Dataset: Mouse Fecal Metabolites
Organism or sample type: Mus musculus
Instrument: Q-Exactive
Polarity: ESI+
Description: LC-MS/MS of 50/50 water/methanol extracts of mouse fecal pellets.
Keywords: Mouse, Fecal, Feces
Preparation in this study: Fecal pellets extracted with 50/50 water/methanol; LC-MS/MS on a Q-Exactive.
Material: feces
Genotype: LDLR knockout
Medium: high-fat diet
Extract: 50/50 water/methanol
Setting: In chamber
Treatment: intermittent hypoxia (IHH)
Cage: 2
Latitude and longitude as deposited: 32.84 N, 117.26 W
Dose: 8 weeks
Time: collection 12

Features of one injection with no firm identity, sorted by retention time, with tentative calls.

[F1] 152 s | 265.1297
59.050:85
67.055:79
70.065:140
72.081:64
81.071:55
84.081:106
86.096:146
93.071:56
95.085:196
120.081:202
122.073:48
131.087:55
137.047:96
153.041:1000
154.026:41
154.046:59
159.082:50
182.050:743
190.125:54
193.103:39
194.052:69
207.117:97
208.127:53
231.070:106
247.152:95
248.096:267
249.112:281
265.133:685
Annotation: Small ions: 120.081 C8H10N+, 95.085 C7H11+, 93.071 C7H9+, 86.096 C5H12N+, 84.081 C5H10N+, 81.071 C6H9+, 72.081 C4H10N+, 70.065 C4H8N+, 67.055 C5H7+, 59.050 C3H7O+.

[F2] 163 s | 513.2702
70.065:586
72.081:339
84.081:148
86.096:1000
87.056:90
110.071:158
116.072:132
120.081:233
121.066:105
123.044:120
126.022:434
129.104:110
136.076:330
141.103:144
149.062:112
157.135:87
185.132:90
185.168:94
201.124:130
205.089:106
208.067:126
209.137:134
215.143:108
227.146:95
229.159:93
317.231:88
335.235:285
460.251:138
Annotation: Best ion formula, uncertain: C26H42NO7S+. The selected precursor is its M+1 isotope peak. Estimated probability 0.59.

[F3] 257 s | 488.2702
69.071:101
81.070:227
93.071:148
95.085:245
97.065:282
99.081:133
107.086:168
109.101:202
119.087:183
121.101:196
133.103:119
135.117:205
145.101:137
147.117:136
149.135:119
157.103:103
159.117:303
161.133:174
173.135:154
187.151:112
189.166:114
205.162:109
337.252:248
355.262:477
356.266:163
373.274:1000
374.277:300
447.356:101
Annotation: Small ions: 161.133 C12H17+, 159.117 C12H15+, 147.117 C11H15+, 145.101 C11H13+, 135.117 C10H15+, 121.101 C9H13+, 109.101 C8H13+, 107.086 C8H11+, 99.081 C6H11O+, 95.085 C7H11+, 93.071 C7H9+, 81.070 C6H9+, 69.071 C5H9+.

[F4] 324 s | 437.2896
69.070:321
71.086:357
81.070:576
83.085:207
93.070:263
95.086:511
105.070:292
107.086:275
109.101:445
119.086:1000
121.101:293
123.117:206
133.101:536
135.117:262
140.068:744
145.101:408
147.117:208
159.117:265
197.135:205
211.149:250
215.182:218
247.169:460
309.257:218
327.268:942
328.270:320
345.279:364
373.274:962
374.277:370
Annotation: Neutral losses: CH2O2 + H2O to 373.274. Small ions: 147.117 C11H15+, 145.101 C11H13+, 135.117 C10H15+, 133.101 C10H13+, 123.117 C9H15+, 121.101 C9H13+, 119.086 C9H11+, 109.101 C8H13+, 107.086 C8H11+, 105.070 C8H9+, 95.086 C7H11+, 93.070 C7H9+, 83.085 C6H11+, 81.070 C6H9+, 71.086 C5H11+, 69.070 C5H9+.

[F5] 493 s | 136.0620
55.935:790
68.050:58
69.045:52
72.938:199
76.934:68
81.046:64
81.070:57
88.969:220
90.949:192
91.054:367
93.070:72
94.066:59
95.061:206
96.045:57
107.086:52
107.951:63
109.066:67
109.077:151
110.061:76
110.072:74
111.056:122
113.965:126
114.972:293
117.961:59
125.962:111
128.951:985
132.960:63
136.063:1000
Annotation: Small ions: 95.061 C5H7N2+, 94.066 C6H8N+, 81.046 C4H5N2+, 69.045 C3H5N2+, 68.050 C4H6N+.
